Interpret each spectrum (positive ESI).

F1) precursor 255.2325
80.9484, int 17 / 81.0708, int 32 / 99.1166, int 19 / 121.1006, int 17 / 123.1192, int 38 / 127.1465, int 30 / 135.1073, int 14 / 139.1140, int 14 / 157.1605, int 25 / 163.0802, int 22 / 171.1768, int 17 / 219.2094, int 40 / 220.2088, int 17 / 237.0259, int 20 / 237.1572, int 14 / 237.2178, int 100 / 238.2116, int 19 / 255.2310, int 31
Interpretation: Best ion formula, uncertain: C16H31O2+. Some main peaks are unassigned, so the spectrum may be mixed. RT 3.9 min.

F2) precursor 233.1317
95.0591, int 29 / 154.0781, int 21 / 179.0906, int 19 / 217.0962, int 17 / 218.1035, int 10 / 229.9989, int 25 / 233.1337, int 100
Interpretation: Ion formula C18H17+; adduct and structure open. A better scan would help confirm this. RT 4.1 min.

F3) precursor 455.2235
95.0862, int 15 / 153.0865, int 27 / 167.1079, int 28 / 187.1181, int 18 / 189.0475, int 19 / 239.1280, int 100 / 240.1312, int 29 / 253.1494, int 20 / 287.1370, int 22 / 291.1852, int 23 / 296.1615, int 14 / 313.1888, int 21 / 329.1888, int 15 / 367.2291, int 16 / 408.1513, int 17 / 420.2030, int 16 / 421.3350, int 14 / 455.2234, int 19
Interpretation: Best ion formula, uncertain: C21H36NaO9+. This ion alone may not settle the call. RT 4.3 min.

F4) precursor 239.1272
105.0360, int 28 / 106.0353, int 6 / 117.0902, int 10 "C6H13O2+" / 123.1179, int 10 "C9H15+" / 163.0758, int 100 "C10H11O2+" / 165.0771, int 3 / 200.1912, int 9 / 202.0440, int 8 / 205.0217, int 8 / 220.1275, int 4 / 221.1087, int 7
Interpretation: Ion C13H19O4+, likely [M+H]+ of C13H18O4; structure open. A better scan would help confirm this. (p = 0.89). RT 4.1 min.

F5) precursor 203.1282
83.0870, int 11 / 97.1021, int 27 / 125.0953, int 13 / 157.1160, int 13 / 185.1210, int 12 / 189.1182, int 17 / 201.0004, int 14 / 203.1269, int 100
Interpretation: Best ion formula, uncertain: C10H19O4+. RT 3.9 min.

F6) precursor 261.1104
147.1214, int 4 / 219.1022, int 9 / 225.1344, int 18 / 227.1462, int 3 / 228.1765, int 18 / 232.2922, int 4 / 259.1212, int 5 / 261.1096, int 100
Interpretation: Best ion formula, uncertain: C13H18NaO4+. A better scan would help confirm this. RT 3.9 min.

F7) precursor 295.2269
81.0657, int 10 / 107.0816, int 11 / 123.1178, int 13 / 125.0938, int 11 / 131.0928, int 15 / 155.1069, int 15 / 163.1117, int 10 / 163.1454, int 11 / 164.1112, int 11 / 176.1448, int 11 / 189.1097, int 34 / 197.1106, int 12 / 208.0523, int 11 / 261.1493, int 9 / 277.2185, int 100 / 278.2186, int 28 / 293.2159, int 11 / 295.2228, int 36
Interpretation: Ion formula C18H31O3+; adduct and structure open. RT 4.1 min.

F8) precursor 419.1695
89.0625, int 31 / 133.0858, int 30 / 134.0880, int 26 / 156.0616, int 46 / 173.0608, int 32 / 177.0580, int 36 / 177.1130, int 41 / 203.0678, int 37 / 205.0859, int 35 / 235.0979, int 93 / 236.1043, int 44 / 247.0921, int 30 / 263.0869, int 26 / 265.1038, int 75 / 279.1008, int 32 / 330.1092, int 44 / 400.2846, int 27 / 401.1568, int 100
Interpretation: Ion C22H27O8+, likely [M+H]+ of C22H26O8; structure open. Some main peaks are unassigned, so the spectrum may be mixed. RT 3.6 min.

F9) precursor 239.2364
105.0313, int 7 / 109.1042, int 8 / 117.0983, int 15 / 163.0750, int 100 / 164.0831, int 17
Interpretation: Ion formula C16H31O+; adduct and structure open. A better scan would help confirm this. Some main peaks are unassigned, so the spectrum may be mixed. RT 4.0 min.

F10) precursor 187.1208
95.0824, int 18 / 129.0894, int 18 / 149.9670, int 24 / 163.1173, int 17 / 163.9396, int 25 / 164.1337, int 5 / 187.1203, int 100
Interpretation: Best ion formula, uncertain: C10H16N2Na+. This ion alone may not settle the call. RT 4.3 min.

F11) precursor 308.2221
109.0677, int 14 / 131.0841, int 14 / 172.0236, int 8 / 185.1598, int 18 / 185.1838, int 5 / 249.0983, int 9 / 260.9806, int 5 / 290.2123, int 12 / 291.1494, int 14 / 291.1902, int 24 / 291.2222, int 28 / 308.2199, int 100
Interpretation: Best ion formula, uncertain: C18H30NO3+. RT 3.7 min.

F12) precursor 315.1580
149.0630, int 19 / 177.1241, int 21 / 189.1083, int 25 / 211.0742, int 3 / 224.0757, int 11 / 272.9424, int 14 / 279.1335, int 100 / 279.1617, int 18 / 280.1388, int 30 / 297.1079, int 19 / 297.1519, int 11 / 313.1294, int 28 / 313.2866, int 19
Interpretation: Best ion formula, uncertain: C19H23O4+. Some main peaks are unassigned, so the spectrum may be mixed. RT 3.4 min.

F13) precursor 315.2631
149.0612, int 4 / 150.0712, int 2 / 212.1996, int 100 "C13H26NO+" / 213.2027, int 18 / 214.2081, int 2 / 225.1032, int 1 / 253.1362, int 1 / 272.2151, int 1 / 279.1451, int 1 / 313.1606, int 2 / 315.2655, int 33 "C17H35N2O3+ precursor"
Interpretation: Ion formula C17H35N2O3+; adduct and structure open. A better scan would help confirm this. (p = 0.97). RT 4.0 min.
Chance of each structure for C17H34N2O3 [M+H]+: 2-[3-(decanoylamino)propyl-dimethylazaniumyl]acetate, CCCCCCCCCC(=O)NCCC[N+](C)(C)CC(=O)[O-]: 48%; not listed: 52%

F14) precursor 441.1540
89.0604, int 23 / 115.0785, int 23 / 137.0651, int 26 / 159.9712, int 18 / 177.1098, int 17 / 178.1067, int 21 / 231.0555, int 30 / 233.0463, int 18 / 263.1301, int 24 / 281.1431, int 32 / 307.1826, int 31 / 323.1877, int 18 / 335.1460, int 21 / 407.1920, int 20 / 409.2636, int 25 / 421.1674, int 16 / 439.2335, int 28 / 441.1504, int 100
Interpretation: Best ion formula, uncertain: C22H26NaO8+. A better scan would help confirm this. RT 3.6 min.

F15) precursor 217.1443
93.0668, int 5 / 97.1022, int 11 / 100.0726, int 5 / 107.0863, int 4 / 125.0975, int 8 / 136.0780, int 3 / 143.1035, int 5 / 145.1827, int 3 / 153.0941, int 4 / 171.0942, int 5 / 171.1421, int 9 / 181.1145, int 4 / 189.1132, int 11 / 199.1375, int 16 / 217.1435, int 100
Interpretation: Ion formula C11H21O4+; adduct and structure open. A better scan would help confirm this. RT 4.3 min.

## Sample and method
Organism: Homo sapiens
Instrument: maXis
Preparation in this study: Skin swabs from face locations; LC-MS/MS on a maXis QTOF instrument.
Treatment: Colgate facial cleanser
Material: facial skin swab
Time: day 14, 0 hours after use
Data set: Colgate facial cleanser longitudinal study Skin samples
